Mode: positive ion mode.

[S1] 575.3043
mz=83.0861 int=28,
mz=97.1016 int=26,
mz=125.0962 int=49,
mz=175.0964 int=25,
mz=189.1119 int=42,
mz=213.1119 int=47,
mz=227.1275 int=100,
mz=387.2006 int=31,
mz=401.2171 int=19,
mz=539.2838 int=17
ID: Best ion formula, uncertain: C28H47O12+. RT = 276 s.
Peak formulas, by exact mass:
  539.2838: C28H43O10+ (loss of 2 H2O)
  401.2171: C20H33O8+
  387.2006: C19H31O8+
  227.1275: C12H19O4+
  213.1119: C11H17O4+
  189.1119: C9H17O4+
  175.0964: C8H15O4+
  125.0962: C8H13O+
  97.1016: C7H13+
  83.0861: C6H11+

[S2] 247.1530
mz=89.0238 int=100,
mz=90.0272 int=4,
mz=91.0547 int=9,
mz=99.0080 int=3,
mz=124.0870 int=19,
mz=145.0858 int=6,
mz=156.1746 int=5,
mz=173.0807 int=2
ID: [M+H]+ of C12H22O5; best candidate, uncertain: dibutyl (s)-malate, CCCCOC(=O)CC(O)C(=O)OCCCC. RT = 276 s.
Peak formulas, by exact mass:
  145.0858: C7H13O3+
  91.0547: C7H7+
  89.0238: C3H5O3+
Possible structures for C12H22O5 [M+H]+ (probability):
  dibutyl (s)-malate, CCCCOC(=O)CC(O)C(=O)OCCCC 0.64
  something else 0.36

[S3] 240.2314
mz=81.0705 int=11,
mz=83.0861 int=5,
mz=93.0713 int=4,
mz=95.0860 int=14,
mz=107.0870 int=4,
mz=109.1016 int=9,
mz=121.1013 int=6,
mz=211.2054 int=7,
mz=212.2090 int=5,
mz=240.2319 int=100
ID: Best ion formula, uncertain: C15H30NO+. RT = 277 s.
Peak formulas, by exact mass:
  240.2319: precursor
  211.2054: C14H27O+ (loss of CH3N)
  121.1013: C9H13+
  109.1016: C8H13+
  95.0860: C7H11+
  83.0861: C6H11+
  81.0705: C6H9+

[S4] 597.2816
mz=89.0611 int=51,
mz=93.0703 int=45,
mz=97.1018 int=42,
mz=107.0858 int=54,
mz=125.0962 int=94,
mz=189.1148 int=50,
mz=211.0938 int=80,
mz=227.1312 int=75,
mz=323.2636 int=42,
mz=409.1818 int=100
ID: Low-mass fragments fit 125.0962 C8H13O+, 107.0858 C8H11+, 97.1018 C7H13+, 93.0703 C7H9+. Formula: undetermined. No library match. RT = 277 s

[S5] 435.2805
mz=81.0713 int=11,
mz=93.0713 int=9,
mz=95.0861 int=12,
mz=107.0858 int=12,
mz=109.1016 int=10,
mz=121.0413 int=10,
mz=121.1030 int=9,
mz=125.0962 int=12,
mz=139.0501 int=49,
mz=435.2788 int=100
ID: Low-mass fragments fit 139.0501 C6H7N2O2+, 125.0962 C8H13O+, 109.1016 C8H13+, 107.0858 C8H11+, 95.0861 C7H11+. Formula: undetermined. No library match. RT = 277 s

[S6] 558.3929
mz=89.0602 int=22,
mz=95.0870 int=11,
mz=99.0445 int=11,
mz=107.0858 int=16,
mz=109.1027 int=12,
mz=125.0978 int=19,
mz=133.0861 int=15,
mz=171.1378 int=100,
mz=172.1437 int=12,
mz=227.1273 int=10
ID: Low-mass fragments fit 171.1378 C10H19O2+, 133.0861 C6H13O3+, 107.0858 C8H11+, 99.0445 C5H7O2+, 89.0602 C4H9O2+. Commonly read as 133.0861 (polyethylene glycol unit), 89.0602 (polyethylene glycol unit), though other structures fit. Formula: undetermined. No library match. RT = 278 s

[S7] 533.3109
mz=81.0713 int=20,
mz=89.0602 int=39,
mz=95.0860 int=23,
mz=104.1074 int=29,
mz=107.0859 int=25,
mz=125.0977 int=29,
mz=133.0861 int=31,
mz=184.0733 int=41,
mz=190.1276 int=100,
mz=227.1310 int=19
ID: Low-mass fragments fit 133.0861 C6H13O3+, 107.0859 C8H11+, 104.1074 C5H14NO+, 95.0860 C7H11+, 89.0602 C4H9O2+. Commonly read as 133.0861 (polyethylene glycol unit), 104.1074 (choline), 89.0602 (polyethylene glycol unit), though other structures fit. Formula: undetermined. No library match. RT = 278 s

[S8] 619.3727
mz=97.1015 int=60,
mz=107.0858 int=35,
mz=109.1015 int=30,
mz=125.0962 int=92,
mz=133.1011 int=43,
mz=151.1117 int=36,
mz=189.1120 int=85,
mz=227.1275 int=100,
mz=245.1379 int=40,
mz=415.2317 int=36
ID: Low-mass fragments fit 151.1117 C10H15O+, 133.1011 C10H13+, 125.0962 C8H13O+, 109.1015 C8H13+, 107.0858 C8H11+, 97.1015 C7H13+. Formula: undetermined. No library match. RT = 278 s

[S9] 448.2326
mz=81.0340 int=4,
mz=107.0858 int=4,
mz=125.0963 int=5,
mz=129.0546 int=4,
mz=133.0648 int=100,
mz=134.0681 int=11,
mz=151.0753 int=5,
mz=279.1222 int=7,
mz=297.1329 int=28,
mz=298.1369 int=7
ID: Ion C24H34NO7+, likely [M+NH4]+ of C24H30O7; structure open. Likely class: Benzene and substituted derivatives. RT = 278 s.
Peak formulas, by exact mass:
  297.1329: C15H21O6+
  279.1222: C15H19O5+
  151.0753: C9H11O2+
  133.0648: C9H9O+
  125.0963: C8H13O+
  107.0858: C8H11+
  81.0340: C5H5O+

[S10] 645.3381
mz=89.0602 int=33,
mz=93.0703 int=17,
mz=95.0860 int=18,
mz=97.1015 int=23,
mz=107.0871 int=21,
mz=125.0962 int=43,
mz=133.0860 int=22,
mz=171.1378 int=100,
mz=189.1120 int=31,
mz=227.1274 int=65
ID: Low-mass fragments fit 171.1378 C10H19O2+, 133.0860 C6H13O3+, 125.0962 C8H13O+, 97.1015 C7H13+, 95.0860 C7H11+, 93.0703 C7H9+, 89.0602 C4H9O2+. Commonly read as 133.0860 (polyethylene glycol unit), 89.0602 (polyethylene glycol unit), though other structures fit. Tentative formulas, best first: C34H49N2O10+ 0.10. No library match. RT = 278 s

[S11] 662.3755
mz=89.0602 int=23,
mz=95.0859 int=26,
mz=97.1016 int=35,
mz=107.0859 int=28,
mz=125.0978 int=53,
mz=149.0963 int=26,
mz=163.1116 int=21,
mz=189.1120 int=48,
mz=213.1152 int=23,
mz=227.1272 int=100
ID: Best ion formula, uncertain: C32H56NO13+. This scan alone may not settle the call. RT = 279 s.
Peak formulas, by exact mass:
  227.1272: C12H19O4+
  213.1152: C14H15NO+•
  189.1120: C9H17O4+
  163.1116: C11H15O+
  149.0963: C10H13O+
  107.0859: C8H11+
  97.1016: C7H13+
  95.0859: C7H11+
  89.0602: C4H9O2+

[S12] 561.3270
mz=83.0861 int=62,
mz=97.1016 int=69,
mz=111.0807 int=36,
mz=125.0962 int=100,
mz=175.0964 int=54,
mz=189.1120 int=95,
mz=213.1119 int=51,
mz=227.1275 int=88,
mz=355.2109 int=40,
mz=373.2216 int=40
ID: Best ion formula, uncertain: C28H49O11+. RT = 279 s.
Peak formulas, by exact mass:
  373.2216: C19H33O7+
  355.2109: C19H31O6+
  227.1275: C12H19O4+
  213.1119: C11H17O4+
  189.1120: C9H17O4+
  175.0964: C8H15O4+
  125.0962: C8H13O+
  111.0807: C7H11O+
  97.1016: C7H13+
  83.0861: C6H11+

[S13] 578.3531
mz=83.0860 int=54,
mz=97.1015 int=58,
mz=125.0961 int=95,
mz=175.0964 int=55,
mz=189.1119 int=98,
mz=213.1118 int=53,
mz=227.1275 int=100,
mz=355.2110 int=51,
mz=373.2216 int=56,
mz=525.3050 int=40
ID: Best ion formula, uncertain: C28H52NO11+. RT = 279 s.
Peak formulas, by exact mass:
  525.3050: C28H45O9+ (loss of 2 H2O + NH3)
  373.2216: C19H33O7+
  355.2110: C19H31O6+
  227.1275: C12H19O4+
  213.1118: C11H17O4+
  189.1119: C9H17O4+
  175.0964: C8H15O4+
  125.0961: C8H13O+
  97.1015: C7H13+
  83.0860: C6H11+

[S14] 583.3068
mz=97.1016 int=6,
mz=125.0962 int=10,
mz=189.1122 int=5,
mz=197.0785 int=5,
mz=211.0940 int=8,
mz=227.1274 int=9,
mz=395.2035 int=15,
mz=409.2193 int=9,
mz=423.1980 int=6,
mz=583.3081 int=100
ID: Best ion formula, uncertain: C28H48NaO11+. RT = 279 s.
Peak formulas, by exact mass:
  583.3081: precursor
  423.1980: C20H32NaO8+
  409.2193: C20H34NaO7+
  395.2035: C19H32NaO7+
  227.1274: C12H19O4+
  211.0940: C9H16NaO4+
  197.0785: C8H14NaO4+
  189.1122: C9H17O4+
  125.0962: C8H13O+
  97.1016: C7H13+

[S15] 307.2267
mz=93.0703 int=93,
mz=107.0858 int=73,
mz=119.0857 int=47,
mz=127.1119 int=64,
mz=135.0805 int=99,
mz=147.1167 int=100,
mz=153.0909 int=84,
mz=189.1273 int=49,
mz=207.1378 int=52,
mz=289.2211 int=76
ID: Ion C19H31O3+, likely [M+H]+ of C19H30O3; structure open. RT = 280 s.
Peak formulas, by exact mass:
  207.1378: C13H19O2+
  189.1273: C13H17O+
  153.0909: C9H13O2+
  147.1167: C11H15+
  135.0805: C9H11O+
  127.1119: C8H15O+
  119.0857: C9H11+
  107.0858: C8H11+
  93.0703: C7H9+

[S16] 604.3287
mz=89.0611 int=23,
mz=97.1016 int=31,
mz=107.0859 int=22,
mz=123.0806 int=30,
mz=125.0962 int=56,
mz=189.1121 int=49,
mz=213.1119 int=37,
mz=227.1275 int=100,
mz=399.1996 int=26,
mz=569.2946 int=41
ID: Low-mass fragments fit 125.0962 C8H13O+, 123.0806 C8H11O+, 107.0859 C8H11+, 97.1016 C7H13+. Formula: undetermined. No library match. RT = 280 s

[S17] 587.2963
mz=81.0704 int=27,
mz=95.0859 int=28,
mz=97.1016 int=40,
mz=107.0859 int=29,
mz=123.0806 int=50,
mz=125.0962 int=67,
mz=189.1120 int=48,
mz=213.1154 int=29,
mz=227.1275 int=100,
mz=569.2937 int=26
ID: Low-mass fragments fit 125.0962 C8H13O+, 123.0806 C8H11O+, 107.0859 C8H11+, 97.1016 C7H13+, 95.0859 C7H11+, 81.0704 C6H9+. Tentative formulas, best first: C31H43N2O9+ 0.17. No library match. RT = 280 s

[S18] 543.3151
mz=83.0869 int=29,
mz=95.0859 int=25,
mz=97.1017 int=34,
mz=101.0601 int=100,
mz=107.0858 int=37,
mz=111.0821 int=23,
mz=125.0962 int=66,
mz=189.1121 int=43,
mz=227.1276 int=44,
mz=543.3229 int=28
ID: Best ion formula, uncertain: C28H47O10+. RT = 280 s.
Peak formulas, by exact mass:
  543.3229: precursor
  227.1276: C12H19O4+
  189.1121: C9H17O4+
  125.0962: C8H13O+
  107.0858: C8H11+
  101.0601: C5H9O2+
  97.1017: C7H13+
  95.0859: C7H11+

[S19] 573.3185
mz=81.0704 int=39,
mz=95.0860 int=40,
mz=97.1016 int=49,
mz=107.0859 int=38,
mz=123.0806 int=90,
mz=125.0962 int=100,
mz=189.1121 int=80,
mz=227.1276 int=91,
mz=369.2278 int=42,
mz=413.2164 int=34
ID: Low-mass fragments fit 125.0962 C8H13O+, 123.0806 C8H11O+, 107.0859 C8H11+, 97.1016 C7H13+, 95.0860 C7H11+, 81.0704 C6H9+. Formula: undetermined. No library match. RT = 281 s

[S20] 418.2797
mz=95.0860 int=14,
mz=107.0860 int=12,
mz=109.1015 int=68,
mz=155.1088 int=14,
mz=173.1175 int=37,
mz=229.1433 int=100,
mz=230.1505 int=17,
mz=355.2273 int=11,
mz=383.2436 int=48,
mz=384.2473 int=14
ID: Best ion formula, uncertain: C21H40NO7+. RT = 281 s.
Peak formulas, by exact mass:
  383.2436: C21H35O6+ (loss of H2O + NH3)
  229.1433: C12H21O4+
  173.1175: C9H17O3+
  109.1015: C8H13+
  107.0860: C8H11+
  95.0860: C7H11+

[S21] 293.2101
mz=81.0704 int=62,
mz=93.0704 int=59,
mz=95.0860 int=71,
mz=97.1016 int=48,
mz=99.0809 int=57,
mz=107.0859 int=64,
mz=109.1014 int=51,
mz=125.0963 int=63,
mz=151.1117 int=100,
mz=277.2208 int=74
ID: Low-mass fragments fit 151.1117 C10H15O+, 125.0963 C8H13O+, 109.1014 C8H13+, 107.0859 C8H11+, 99.0809 C6H11O+, 97.1016 C7H13+, 95.0860 C7H11+, 93.0704 C7H9+, 81.0704 C6H9+. Formula: undetermined. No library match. RT = 282 s

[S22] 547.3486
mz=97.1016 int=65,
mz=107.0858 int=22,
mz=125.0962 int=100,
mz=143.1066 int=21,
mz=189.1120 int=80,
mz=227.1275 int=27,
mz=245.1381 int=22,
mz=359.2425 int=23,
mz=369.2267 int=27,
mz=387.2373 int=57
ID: Ion C28H51O10+, likely [M+H]+ of C28H50O10; structure open. RT = 283 s.
Peak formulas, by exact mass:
  387.2373: C20H35O7+
  369.2267: C20H33O6+
  359.2425: C19H35O6+
  245.1381: C12H21O5+
  227.1275: C12H19O4+
  189.1120: C9H17O4+
  143.1066: C8H15O2+
  125.0962: C8H13O+
  107.0858: C8H11+
  97.1016: C7H13+

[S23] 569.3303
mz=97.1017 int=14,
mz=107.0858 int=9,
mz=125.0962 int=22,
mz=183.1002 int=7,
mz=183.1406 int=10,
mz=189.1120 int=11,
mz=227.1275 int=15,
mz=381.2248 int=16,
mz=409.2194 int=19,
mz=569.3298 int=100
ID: Best ion formula, uncertain: C28H50NaO10+. RT = 283 s.
Peak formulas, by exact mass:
  569.3298: precursor
  409.2194: C20H34NaO7+
  381.2248: C19H34NaO6+
  227.1275: C12H19O4+
  189.1120: C9H17O4+
  183.1002: C8H16NaO3+
  125.0962: C8H13O+
  107.0858: C8H11+
  97.1017: C7H13+

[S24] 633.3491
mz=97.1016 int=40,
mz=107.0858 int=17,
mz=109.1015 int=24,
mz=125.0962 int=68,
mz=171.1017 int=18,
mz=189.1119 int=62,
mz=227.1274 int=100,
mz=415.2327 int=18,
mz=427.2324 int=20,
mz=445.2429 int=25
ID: Best ion formula, uncertain: C31H53O13+. Another ion of the same compound would help confirm this. RT = 283 s.
Peak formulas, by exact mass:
  445.2429: C22H37O9+
  427.2324: C22H35O8+
  415.2327: C21H35O8+
  227.1274: C12H19O4+
  189.1119: C9H17O4+
  171.1017: C9H15O3+
  125.0962: C8H13O+
  109.1015: C8H13+
  107.0858: C8H11+
  97.1016: C7H13+

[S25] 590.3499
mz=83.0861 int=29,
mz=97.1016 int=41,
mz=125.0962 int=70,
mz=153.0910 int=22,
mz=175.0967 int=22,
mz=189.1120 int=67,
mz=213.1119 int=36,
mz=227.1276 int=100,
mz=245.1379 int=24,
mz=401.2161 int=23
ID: Low-mass fragments fit 125.0962 C8H13O+, 97.1016 C7H13+, 83.0861 C6H11+. Formula: undetermined. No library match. RT = 284 s

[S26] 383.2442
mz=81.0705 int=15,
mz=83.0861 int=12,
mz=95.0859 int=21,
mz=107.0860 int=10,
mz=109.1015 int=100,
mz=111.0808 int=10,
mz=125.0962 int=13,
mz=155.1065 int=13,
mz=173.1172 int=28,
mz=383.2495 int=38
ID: Best ion formula, uncertain: C21H35O6+. RT = 284 s.
Peak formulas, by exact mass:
  173.1172: C9H17O3+
  155.1065: C9H15O2+
  125.0962: C8H13O+
  111.0808: C7H11O+
  109.1015: C8H13+
  107.0860: C8H11+
  95.0859: C7H11+
  83.0861: C6H11+
  81.0705: C6H9+

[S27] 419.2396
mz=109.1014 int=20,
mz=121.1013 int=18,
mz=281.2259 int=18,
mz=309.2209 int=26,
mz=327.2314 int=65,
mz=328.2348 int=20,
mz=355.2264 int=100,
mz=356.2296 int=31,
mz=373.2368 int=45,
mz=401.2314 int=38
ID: Best ion formula, uncertain: C22H36NaO6+. Another ion of the same compound would help confirm this. RT = 284 s

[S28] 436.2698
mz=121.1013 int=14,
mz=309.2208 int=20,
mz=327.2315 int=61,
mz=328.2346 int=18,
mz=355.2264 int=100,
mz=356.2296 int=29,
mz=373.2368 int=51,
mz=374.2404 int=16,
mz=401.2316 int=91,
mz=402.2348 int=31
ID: Tentatively CC(C)C1=CC23CCC4C(C)(C(=O)O)CCCC4(C)C2CC1C(C(=O)O)C3C(=O)O or a related isomer (C24H34O6, [M+NH4]+). RT = 285 s.
Peak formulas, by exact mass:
  401.2316: C24H33O5+ (loss of H2O + NH3)
  373.2368: C23H33O4+ (loss of CH5NO2)
  355.2264: C23H31O3+ (loss of CH7NO3)
  327.2315: C22H31O2+
  309.2208: C22H29O+
  121.1013: C9H13+
Possible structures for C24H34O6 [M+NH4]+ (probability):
  CC(C)C1=CC23CCC4C(C)(C(=O)O)CCCC4(C)C2CC1C(C(=O)O)C3C(=O)O 0.18
  something else 0.82

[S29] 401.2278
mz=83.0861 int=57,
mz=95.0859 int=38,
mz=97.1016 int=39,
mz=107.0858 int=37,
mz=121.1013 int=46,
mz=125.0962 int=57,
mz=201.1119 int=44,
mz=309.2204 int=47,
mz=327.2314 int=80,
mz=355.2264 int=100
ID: Best ion formula, uncertain: C22H34NaO5+. Another ion of the same compound would help confirm this. RT = 285 s.
Peak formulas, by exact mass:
  327.2314: C22H31O2+ (loss of H3NaO3)
  309.2204: C22H29O+ (loss of H5NaO4)
  201.1119: C10H17O4+
  125.0962: C8H13O+
  121.1013: C9H13+
  107.0858: C8H11+
  97.1016: C7H13+
  95.0859: C7H11+
  83.0861: C6H11+

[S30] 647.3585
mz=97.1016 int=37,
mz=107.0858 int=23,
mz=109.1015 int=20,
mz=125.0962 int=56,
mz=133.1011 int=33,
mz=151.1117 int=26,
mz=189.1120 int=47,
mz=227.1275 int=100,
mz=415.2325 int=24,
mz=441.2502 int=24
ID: Low-mass fragments fit 151.1117 C10H15O+, 133.1011 C10H13+, 125.0962 C8H13O+, 109.1015 C8H13+, 107.0858 C8H11+, 97.1016 C7H13+. Formula: undetermined. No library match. RT = 285 s

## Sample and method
Listed for the study as a whole: Homo sapiens, environmental samples
Mass spectrometer: Orbitrap (Q-Exactive)
Study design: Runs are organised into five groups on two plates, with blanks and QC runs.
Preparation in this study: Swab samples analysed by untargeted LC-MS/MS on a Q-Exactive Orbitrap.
Material: swab
MassIVE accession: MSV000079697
